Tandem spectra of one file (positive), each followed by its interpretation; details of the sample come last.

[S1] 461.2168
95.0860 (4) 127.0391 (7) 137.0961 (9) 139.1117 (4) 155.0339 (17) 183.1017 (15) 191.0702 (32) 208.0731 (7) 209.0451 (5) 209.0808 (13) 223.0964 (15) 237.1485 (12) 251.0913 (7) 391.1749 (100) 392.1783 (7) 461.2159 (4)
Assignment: Ion C25H33O8+, likely [M+H]+ of C25H32O8; structure open. Confidence 0.83. CE 27.5.
Peak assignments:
- 95.0860 C7H11+
- 127.0391 C6H7O3+
- 137.0961 C9H13O+
- 139.1117 C9H15O+
- 155.0339 C7H7O4+
- 183.1017 C10H15O3+
- 191.0702 C11H11O3+
- 209.0451 C10H9O5+
- 209.0808 C11H13O4+
- 223.0964 C12H15O4+
- 237.1485 C14H21O3+
- 251.0913 C13H15O5+
- 391.1749 C21H27O7+ (loss of C4H6O)
- 461.2159 C25H33O8+ precursor
Possible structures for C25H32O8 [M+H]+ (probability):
- Albaspidin, CCCC(=O)C1=C(O)C(CC2=C(O)C(C)(C)C(=O)C(C(=O)CCC)=C2O)=C(O)C(C)(C)C1=O (0.13)
- other (0.87)

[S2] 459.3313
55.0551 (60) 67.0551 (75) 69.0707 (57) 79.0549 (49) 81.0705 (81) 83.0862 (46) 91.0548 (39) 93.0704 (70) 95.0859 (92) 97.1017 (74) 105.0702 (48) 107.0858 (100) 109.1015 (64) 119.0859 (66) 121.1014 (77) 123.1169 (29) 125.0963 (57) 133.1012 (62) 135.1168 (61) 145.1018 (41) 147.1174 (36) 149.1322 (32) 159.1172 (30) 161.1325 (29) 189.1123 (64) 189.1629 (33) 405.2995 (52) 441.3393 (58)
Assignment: Ranked ion formulas (unconfirmed): C25H47O7+ (score 0.68, explains 80%). The first would be C25H46O7 as [M+H]+. Assuming C25H47O7+: assigned ions: 405.2995 C25H41O4+, 189.1123 C9H17O4+, 161.1325 C12H17+, 159.1172 C12H15+, 149.1322 C11H17+, 147.1174 C11H15+, 145.1018 C11H13+, 135.1168 C10H15+, 133.1012 C10H13+, 125.0963 C8H13O+, 123.1169 C9H15+, 121.1014 C9H13+, 119.0859 C9H11+, 109.1015 C8H13+, 107.0858 C8H11+, 105.0702 C8H9+, 97.1017 C7H13+, 95.0859 C7H11+, 93.0704 C7H9+, 91.0548 C7H7+, 83.0862 C6H11+, 81.0705 C6H9+, 79.0549 C6H7+, 69.0707 C5H9+, 67.0551 C5H7+, 55.0551 C4H7+. Precursor loses 3 H2O to 405.2995. CE 27.5.

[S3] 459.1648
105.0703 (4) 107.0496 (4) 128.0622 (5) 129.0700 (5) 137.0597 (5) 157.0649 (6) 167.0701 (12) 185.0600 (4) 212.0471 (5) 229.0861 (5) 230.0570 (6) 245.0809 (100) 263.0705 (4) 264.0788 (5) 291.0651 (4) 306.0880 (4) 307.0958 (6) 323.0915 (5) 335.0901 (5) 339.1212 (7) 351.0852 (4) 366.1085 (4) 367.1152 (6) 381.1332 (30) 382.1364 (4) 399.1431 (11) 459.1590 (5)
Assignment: Ion formula probably C24H27O9+. Confidence 0.81. CE 27.5.
Peak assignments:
- 105.0703 C8H9+
- 107.0496 C7H7O+
- 129.0700 C10H9+
- 137.0597 C8H9O2+
- 157.0649 C11H9O+
- 167.0701 C9H11O3+
- 185.0600 C12H9O2+
- 229.0861 C14H13O3+
- 245.0809 C14H13O4+
- 263.0705 C17H11O3+
- 307.0958 C19H15O4+
- 323.0915 C19H15O5+
- 381.1332 C22H21O6+ (loss of C2H6O3)
- 399.1431 C22H23O7+ (loss of C2H4O2)

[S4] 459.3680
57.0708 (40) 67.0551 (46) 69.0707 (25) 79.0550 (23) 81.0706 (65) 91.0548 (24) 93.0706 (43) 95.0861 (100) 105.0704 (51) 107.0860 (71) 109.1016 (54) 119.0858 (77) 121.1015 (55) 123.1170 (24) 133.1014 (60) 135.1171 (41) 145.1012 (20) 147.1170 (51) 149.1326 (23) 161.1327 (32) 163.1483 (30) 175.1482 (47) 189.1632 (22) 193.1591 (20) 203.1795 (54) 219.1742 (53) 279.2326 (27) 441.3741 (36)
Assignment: Ranked ion formulas (unconfirmed): C26H51O6+ (score 0.71, explains 77%). The first would be C26H50O6 as [M+H]+. Assuming C26H51O6+: fragment formulas: 219.1742 C15H23O+, 203.1795 C15H23+, 193.1591 C13H21O+, 189.1632 C14H21+, 175.1482 C13H19+, 163.1483 C12H19+, 161.1327 C12H17+, 149.1326 C11H17+, 147.1170 C11H15+, 145.1012 C11H13+, 135.1171 C10H15+, 133.1014 C10H13+, 123.1170 C9H15+, 121.1015 C9H13+, 119.0858 C9H11+, 109.1016 C8H13+, 107.0860 C8H11+, 105.0704 C8H9+, 95.0861 C7H11+, 93.0706 C7H9+, 91.0548 C7H7+, 81.0706 C6H9+, 79.0550 C6H7+, 69.0707 C5H9+, 67.0551 C5H7+, 57.0708 C4H9+. CE 27.5.

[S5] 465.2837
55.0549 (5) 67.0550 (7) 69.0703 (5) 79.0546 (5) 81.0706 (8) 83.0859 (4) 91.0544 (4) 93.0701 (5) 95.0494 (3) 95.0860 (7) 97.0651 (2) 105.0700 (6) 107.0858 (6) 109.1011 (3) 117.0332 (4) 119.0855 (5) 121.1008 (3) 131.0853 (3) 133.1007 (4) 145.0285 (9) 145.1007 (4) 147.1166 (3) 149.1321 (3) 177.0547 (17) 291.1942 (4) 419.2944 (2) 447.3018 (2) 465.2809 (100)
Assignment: By mass alone: 149.1321 C11H17+, 147.1166 C11H15+, 131.0853 C10H11+, 121.1008 C9H13+, 119.0855 C9H11+, 117.0332 C8H5O+, 109.1011 C8H13+, 107.0858 C8H11+, 105.0700 C8H9+, 97.0651 C6H9O+, 95.0860 C7H11+, 95.0494 C6H7O+, 93.0701 C7H9+, 91.0544 C7H7+, 83.0859 C6H11+, 79.0546 C6H7+, 69.0703 C5H9+. Often a marker: 91.0544 (benzyl or tropylium); isomers are possible. CE 27.5.

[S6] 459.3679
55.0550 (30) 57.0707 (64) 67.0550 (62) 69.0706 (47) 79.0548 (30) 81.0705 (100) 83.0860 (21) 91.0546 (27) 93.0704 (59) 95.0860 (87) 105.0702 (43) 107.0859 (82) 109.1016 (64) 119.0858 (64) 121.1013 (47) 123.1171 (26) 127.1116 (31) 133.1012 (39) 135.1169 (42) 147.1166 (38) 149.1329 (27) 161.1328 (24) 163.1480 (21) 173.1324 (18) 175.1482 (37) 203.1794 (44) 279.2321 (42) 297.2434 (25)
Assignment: Ion formula probably C26H51O6+. Confidence 0.50. CE 27.5.
Peak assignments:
- 55.0550 C4H7+
- 57.0707 C4H9+
- 67.0550 C5H7+
- 69.0706 C5H9+
- 79.0548 C6H7+
- 81.0705 C6H9+
- 83.0860 C6H11+
- 91.0546 C7H7+
- 93.0704 C7H9+
- 95.0860 C7H11+
- 105.0702 C8H9+
- 107.0859 C8H11+
- 109.1016 C8H13+
- 119.0858 C9H11+
- 121.1013 C9H13+
- 123.1171 C9H15+
- 127.1116 C8H15O+
- 133.1012 C10H13+
- 135.1169 C10H15+
- 147.1166 C11H15+
- 149.1329 C11H17+
- 161.1328 C12H17+
- 163.1480 C12H19+
- 173.1324 C13H17+
- 175.1482 C13H19+
- 203.1794 C15H23+
- 297.2434 C18H33O3+

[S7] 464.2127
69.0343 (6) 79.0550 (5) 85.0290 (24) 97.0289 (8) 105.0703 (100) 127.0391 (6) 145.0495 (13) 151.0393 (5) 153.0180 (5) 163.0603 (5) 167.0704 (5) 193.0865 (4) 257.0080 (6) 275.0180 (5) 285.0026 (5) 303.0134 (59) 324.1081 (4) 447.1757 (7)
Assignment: Ion C20H34NO11+, likely [M+NH4]+ of C20H30O11; structure open. Confidence 0.81. CE 27.5.
Peak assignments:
- 69.0343 C4H5O+
- 79.0550 C6H7+
- 85.0290 C4H5O2+
- 97.0289 C5H5O2+
- 105.0703 C8H9+
- 127.0391 C6H7O3+
- 145.0495 C6H9O4+
- 151.0393 C8H7O3+
- 153.0180 C7H5O4+
- 163.0603 C6H11O5+
- 167.0704 C9H11O3+
- 193.0865 C11H13O3+
Possible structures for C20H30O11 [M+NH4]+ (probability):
- CCc1ccc(OC2OC(CO)C(OC3OC(CO)C(O)C(O)C3O)C(O)C2O)cc1 (0.18)
- OCC1OC(OCC2OC(OCCc3ccccc3)C(O)C(O)C2O)C(O)C(O)C1O (0.06)
- CC(OC1OC(COC2OC(CO)C(O)C(O)C2O)C(O)C(O)C1O)c1ccccc1 (0.06)
- Cc1ccc(COC2OC(CO)C(O)C(OC3OC(CO)C(O)C(O)C3O)C2O)cc1 (0.05)
- Cc1ccc(COC2C(CO)OC(OC3OC(CO)C(O)C(O)C3O)C(O)C2O)cc1 (0.04)
- other (0.61)

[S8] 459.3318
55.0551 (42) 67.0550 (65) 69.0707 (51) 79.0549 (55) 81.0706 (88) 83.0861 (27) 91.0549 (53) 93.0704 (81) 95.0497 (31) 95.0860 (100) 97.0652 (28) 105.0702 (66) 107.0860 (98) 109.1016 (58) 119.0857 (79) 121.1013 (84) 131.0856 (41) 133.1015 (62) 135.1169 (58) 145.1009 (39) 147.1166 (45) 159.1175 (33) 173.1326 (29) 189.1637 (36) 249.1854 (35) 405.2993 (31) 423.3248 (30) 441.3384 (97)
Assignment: By mass alone: 173.1326 C13H17+, 159.1175 C12H15+, 147.1166 C11H15+, 145.1009 C11H13+, 135.1169 C10H15+, 133.1015 C10H13+, 131.0856 C10H11+, 121.1013 C9H13+, 119.0857 C9H11+, 109.1016 C8H13+, 107.0860 C8H11+, 105.0702 C8H9+, 97.0652 C6H9O+, 95.0860 C7H11+, 95.0497 C6H7O+, 93.0704 C7H9+, 91.0549 C7H7+, 83.0861 C6H11+, 79.0549 C6H7+. Often a marker: 91.0549 (benzyl or tropylium); isomers are possible. CE 27.5.

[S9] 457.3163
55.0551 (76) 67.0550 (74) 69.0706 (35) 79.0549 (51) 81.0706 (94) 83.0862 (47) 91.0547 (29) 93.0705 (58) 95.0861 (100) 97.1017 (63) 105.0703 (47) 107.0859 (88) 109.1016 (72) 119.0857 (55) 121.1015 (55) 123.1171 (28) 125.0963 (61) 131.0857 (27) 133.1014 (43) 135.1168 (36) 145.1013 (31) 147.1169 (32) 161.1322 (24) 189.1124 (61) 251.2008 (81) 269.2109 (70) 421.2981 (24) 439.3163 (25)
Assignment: By mass alone: 161.1322 C12H17+, 147.1169 C11H15+, 145.1013 C11H13+, 135.1168 C10H15+, 133.1014 C10H13+, 131.0857 C10H11+, 125.0963 C8H13O+, 123.1171 C9H15+, 121.1015 C9H13+, 119.0857 C9H11+, 109.1016 C8H13+, 107.0859 C8H11+, 105.0703 C8H9+, 97.1017 C7H13+, 95.0861 C7H11+, 93.0705 C7H9+, 91.0547 C7H7+, 83.0862 C6H11+. Often a marker: 91.0547 (benzyl or tropylium); isomers are possible. CE 27.5.

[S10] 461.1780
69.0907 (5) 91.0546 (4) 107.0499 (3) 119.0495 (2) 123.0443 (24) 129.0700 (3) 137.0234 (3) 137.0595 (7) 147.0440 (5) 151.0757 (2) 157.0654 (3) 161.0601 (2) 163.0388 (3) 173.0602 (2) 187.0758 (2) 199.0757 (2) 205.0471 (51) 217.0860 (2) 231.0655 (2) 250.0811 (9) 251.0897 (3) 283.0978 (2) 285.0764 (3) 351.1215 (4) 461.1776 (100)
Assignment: Ion formula probably C22H30NaO9+. Confidence 0.60. CE 27.5.
Peak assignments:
- 91.0546 C7H7+
- 107.0499 C7H7O+
- 119.0495 C8H7O+
- 123.0443 C7H7O2+
- 129.0700 C10H9+
- 137.0234 C7H5O3+
- 137.0595 C8H9O2+
- 147.0440 C9H7O2+
- 151.0757 C9H11O2+
- 157.0654 C11H9O+
- 161.0601 C10H9O2+
- 163.0388 C9H7O3+
- 173.0602 C11H9O2+
- 187.0758 C12H11O2+
- 199.0757 C13H11O2+
- 205.0471 C9H10NaO4+
- 217.0860 C13H13O3+
- 231.0655 C13H11O4+
- 250.0811 C11H15NaO5+•
- 251.0897 C11H16NaO5+
- 461.1776 C22H30NaO9+ precursor

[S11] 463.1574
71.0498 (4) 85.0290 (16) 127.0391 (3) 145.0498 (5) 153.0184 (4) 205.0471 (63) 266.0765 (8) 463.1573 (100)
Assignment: Ion formula probably C21H28NaO10+. The call may need more than this one scan. Confidence 0.71. CE 27.5.
Peak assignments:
- 71.0498 C4H7O+
- 85.0290 C4H5O2+
- 127.0391 C6H7O3+
- 145.0498 C6H9O4+
- 153.0184 C7H5O4+
- 205.0471 C9H10NaO4+
- 266.0765 C11H15NaO6+•
- 463.1573 C21H28NaO10+ precursor
Possible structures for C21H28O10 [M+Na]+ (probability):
- COc1cc(C(O)C(CO)Oc2c(OC)cc(C(O)C(O)CO)cc2OC)ccc1O (0.39)
- other (0.61)

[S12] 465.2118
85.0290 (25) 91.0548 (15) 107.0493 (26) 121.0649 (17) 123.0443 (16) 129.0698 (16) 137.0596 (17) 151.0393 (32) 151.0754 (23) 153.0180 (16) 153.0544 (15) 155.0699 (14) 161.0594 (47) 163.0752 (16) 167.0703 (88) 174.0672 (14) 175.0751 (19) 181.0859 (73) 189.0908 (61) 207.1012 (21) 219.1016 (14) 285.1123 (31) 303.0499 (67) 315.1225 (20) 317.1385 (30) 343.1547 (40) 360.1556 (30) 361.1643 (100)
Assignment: Ion C24H33O9+, likely [M+H]+ of C24H32O9; structure open. Confidence 0.74. CE 27.5.
Peak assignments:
- 85.0290 C4H5O2+
- 91.0548 C7H7+
- 107.0493 C7H7O+
- 121.0649 C8H9O+
- 123.0443 C7H7O2+
- 129.0698 C10H9+
- 137.0596 C8H9O2+
- 151.0393 C8H7O3+
- 151.0754 C9H11O2+
- 153.0180 C7H5O4+
- 153.0544 C8H9O3+
- 155.0699 C8H11O3+
- 161.0594 C10H9O2+
- 163.0752 C10H11O2+
- 167.0703 C9H11O3+
- 174.0672 C11H10O2+•
- 175.0751 C11H11O2+
- 181.0859 C10H13O3+
- 189.0908 C12H13O2+
- 207.1012 C12H15O3+
- 219.1016 C13H15O3+
- 285.1123 C17H17O4+
- 315.1225 C18H19O5+
- 317.1385 C18H21O5+
- 343.1547 C20H23O5+
- 361.1643 C20H25O6+

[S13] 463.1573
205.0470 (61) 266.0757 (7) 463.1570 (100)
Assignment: Tentatively COc1cc(C(O)C(CO)Oc2c(OC)cc(C(O)C(O)CO)cc2OC)ccc1O (C21H28O10, [M+Na]+). Confidence 0.58. CE 27.5.
Peak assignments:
- 205.0470 C9H10NaO4+
- 266.0757 C11H15NaO6+•
- 463.1570 C21H28NaO10+ precursor
Possible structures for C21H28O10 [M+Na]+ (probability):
- COc1cc(C(O)C(CO)Oc2c(OC)cc(C(O)C(O)CO)cc2OC)ccc1O (0.58)
- other (0.42)

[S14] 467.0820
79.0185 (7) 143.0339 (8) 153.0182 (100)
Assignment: [M+H-H2O]+ of C20H20O14; a weak lead is O=C(OCC1OC(OC(=O)c2cc(O)c(O)c(O)c2)C(O)C(O)C1O)c1cc(O)c(O)c(O)c1 or something close to it. Confidence 0.57. CE 27.5.
Peak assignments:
- 79.0185 C5H3O+
- 143.0339 C6H7O4+
- 153.0182 C7H5O4+
Possible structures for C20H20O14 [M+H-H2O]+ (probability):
- Hamamelitannin, O=C(OCC1OC(O)C(O)(COC(=O)c2cc(O)c(O)c(O)c2)C1O)c1cc(O)c(O)c(O)c1 (0.10)
- O=C(OCC1OC(O)C(OC(=O)c2cc(O)c(O)c(O)c2)C(O)C1O)c1cc(O)c(O)c(O)c1 (0.09)
- O=C(OCC1OC(OC(=O)c2cc(O)c(O)c(O)c2)C(O)C(O)C1O)c1cc(O)c(O)c(O)c1 (0.08)
- O=CC(O)C(O)C(OC(=O)c1cc(O)c(O)c(O)c1)C(O)COC(=O)c1cc(O)c(O)c(O)c1 (0.06)
- O=C(OCC1OC(O)C(O)C(OC(=O)c2cc(O)c(O)c(O)c2)C1O)c1cc(O)c(O)c(O)c1 (0.04)
- other (0.63)

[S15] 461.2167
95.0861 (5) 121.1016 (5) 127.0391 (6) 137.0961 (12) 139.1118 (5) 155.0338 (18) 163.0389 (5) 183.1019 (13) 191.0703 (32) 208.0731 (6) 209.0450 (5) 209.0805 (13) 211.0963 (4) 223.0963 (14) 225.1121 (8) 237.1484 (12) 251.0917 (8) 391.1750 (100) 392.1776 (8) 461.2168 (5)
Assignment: Ion C25H33O8+, likely [M+H]+ of C25H32O8; structure open. Confidence 0.83. CE 27.5.
Peak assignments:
- 95.0861 C7H11+
- 121.1016 C9H13+
- 127.0391 C6H7O3+
- 137.0961 C9H13O+
- 139.1118 C9H15O+
- 155.0338 C7H7O4+
- 163.0389 C9H7O3+
- 183.1019 C10H15O3+
- 191.0703 C11H11O3+
- 209.0450 C10H9O5+
- 209.0805 C11H13O4+
- 211.0963 C11H15O4+
- 223.0963 C12H15O4+
- 225.1121 C12H17O4+
- 237.1484 C14H21O3+
- 251.0917 C13H15O5+
- 391.1750 C21H27O7+ (loss of C4H6O)
- 461.2168 C25H33O8+ precursor
Possible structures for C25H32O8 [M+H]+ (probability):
- Albaspidin, CCCC(=O)C1=C(O)C(CC2=C(O)C(C)(C)C(=O)C(C(=O)CCC)=C2O)=C(O)C(C)(C)C1=O (0.13)
- other (0.87)

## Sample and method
Species named by the depositors: Callistemon rigidus
Instrument: Q Exactive
Data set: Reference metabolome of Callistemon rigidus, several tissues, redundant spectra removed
